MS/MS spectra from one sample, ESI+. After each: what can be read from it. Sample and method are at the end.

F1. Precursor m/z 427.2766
423.199 111
419.764 29
404.977 94
393.329 114
368.431 68
348.327 114
347.313 999 C20H43O4+
346.187 45
342.846 97
340.194 168
326.216 94
325.856 137
324.033 122
321.218 111
307.200 66
303.905 150
259.053 139
251.093 116
220.028 77
203.133 131
173.131 105 C13H17+
153.105 123
152.098 86
151.097 426 C6H15O4+
137.094 109
124.081 122
89.062 123 C4H9O2+
Interpretation: Tentatively 2-[2-(2-tetradecoxyethoxy)ethoxy]ethyl hydrogen sulfate, CCCCCCCCCCCCCCOCCOCCOCCOS(=O)(=O)O or a related isomer (C20H42O7S, [M+H]+). Likely class: Organic sulfuric acids and derivatives. This scan alone may not settle the call. Eluted at 7.1 min.
Candidates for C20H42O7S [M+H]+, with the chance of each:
  0.57 2-[2-(2-tetradecoxyethoxy)ethoxy]ethyl hydrogen sulfate, CCCCCCCCCCCCCCOCCOCCOCCOS(=O)(=O)O
  0.43 other

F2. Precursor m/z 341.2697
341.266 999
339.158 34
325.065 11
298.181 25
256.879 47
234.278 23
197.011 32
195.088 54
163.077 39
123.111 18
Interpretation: Tentative composition C18H38NaO4+. This ion alone may not settle the call. Eluted at 6.7 min.

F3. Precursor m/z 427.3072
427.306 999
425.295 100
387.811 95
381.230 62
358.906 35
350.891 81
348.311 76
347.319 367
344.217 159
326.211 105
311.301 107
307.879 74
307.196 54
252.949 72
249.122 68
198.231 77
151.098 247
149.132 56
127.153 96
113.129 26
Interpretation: Candidate ion formulas, none certain: C24H43O6+ 0.09. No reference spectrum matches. Eluted at 7.0 min.

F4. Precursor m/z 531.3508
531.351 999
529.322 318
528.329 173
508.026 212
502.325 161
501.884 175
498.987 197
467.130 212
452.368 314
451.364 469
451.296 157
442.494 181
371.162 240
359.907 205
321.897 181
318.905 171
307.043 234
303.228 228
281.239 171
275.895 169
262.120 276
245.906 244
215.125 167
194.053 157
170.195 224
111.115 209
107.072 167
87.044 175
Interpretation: Ion formula C26H52NaO9+; adduct and structure open. This ion alone may not settle the call. Much of the strong signal is not assigned to this ion. Eluted at 6.3 min.

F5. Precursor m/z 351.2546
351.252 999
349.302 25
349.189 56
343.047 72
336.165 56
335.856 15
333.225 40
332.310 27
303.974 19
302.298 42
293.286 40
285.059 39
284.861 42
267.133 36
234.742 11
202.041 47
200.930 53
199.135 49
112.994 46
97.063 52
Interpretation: Ion formula C19H36NaO4+; adduct and structure open. This ion alone may not settle the call. Eluted at 6.7 min.

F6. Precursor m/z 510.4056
510.405 142 C26H56NO8+ precursor
507.500 71
507.292 43
498.504 40
494.378 71
493.376 264 C26H53O8+
480.979 49
456.925 43
451.503 38
445.043 42
437.216 39
419.815 40
392.820 38
327.193 41
299.194 76
284.136 42 C10H22NO8+
283.184 40
281.246 71
276.846 42
256.238 97
255.284 42
255.232 999 C16H31O2+
227.105 67
221.138 48 C10H21O5+
167.069 42 C9H11O3+
144.079 41
133.088 65 C6H13O3+
89.064 40
Interpretation: Tentatively CCCCCCCCCCCCCC(=O)OCCOCCOCCOCCOCCOCCO or a related isomer (C26H52O8, [M+NH4]+). Likely class: Fatty Acyls. This scan alone may not settle the call. Eluted at 7.0 min.
Candidates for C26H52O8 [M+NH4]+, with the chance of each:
  0.51 CCCCCCCCCCCCCC(=O)OCCOCCOCCOCCOCCOCCO
  0.49 other

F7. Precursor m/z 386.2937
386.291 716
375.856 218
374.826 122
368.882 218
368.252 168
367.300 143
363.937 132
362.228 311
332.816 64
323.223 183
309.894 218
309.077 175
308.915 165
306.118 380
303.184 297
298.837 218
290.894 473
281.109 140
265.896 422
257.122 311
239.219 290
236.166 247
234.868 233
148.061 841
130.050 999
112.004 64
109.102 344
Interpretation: Ion formula C21H40NO5+; adduct and structure open. This scan alone may not settle the call. Much of the strong signal is not assigned to this ion. Eluted at 6.5 min.

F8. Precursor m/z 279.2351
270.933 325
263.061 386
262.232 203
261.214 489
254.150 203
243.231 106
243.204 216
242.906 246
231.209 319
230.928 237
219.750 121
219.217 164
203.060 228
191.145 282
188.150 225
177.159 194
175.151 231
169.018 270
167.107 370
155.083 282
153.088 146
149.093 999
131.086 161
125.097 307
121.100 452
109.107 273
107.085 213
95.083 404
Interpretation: Ion formula C18H31O2+; adduct and structure open. This scan alone may not settle the call. Much of the strong signal is not assigned to this ion. Eluted at 6.3 min.

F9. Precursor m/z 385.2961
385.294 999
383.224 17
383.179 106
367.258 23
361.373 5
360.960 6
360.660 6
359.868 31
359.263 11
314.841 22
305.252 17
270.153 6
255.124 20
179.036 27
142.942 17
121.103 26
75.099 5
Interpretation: Ion formula C20H42NaO5+; adduct and structure open. This ion alone may not settle the call. Eluted at 6.7 min.

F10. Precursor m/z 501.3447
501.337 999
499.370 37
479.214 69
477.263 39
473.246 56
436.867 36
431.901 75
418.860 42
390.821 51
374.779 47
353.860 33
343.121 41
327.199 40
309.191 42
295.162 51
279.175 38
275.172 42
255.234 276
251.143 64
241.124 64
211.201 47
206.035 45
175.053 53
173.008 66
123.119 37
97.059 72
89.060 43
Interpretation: Fragments with one fitting formula: 123.119 C9H15+, 89.060 C4H9O2+. Often a marker: 89.060 (polyethylene glycol unit); isomers are possible. No confident formula. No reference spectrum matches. Eluted at 6.7 min.

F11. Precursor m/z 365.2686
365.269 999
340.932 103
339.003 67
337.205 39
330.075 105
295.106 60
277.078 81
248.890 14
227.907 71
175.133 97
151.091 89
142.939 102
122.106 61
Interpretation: Tentative composition C20H38NaO4+. This ion alone may not settle the call. Eluted at 7.1 min.

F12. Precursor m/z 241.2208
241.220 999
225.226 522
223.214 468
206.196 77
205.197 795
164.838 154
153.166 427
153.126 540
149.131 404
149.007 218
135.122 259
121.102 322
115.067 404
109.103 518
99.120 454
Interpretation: No confident formula. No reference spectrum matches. Eluted at 6.9 min.

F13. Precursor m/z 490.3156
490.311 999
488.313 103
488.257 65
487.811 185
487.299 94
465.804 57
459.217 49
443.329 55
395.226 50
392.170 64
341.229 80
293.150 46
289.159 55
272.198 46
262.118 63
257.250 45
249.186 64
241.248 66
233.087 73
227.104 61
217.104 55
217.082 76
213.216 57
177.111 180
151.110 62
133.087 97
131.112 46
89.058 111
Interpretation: Fragments with one fitting formula: 89.058 C4H9O2+. Often a marker: 89.058 (polyethylene glycol unit); isomers are possible. No confident formula. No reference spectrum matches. Eluted at 6.5 min.

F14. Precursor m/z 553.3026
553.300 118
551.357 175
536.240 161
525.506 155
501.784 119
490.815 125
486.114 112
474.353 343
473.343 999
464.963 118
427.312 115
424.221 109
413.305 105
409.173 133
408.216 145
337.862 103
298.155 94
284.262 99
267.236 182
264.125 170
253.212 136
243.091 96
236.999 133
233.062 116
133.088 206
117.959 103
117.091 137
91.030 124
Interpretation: Tentative composition C24H50NaO10S+. This scan alone may not settle the call. Eluted at 6.4 min.

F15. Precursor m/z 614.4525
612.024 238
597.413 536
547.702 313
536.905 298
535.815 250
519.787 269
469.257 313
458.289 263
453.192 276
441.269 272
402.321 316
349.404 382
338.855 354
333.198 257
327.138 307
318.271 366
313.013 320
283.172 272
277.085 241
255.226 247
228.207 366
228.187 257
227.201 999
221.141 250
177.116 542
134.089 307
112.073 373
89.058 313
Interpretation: Tentative composition C30H64NO11+. This scan alone may not settle the call. Eluted at 6.3 min.

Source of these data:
Sample origin: Homo sapiens
Mass spectrometer: maXis
Study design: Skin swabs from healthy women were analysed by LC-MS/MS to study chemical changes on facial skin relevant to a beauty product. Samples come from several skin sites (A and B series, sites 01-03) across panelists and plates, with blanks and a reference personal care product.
Sample: material: facial skin swab; method: C18 reverse phase, ESI positive, maXis; extract: ethanol-water 1:1; clinical group: healthy
Study: Shiseido skin samples
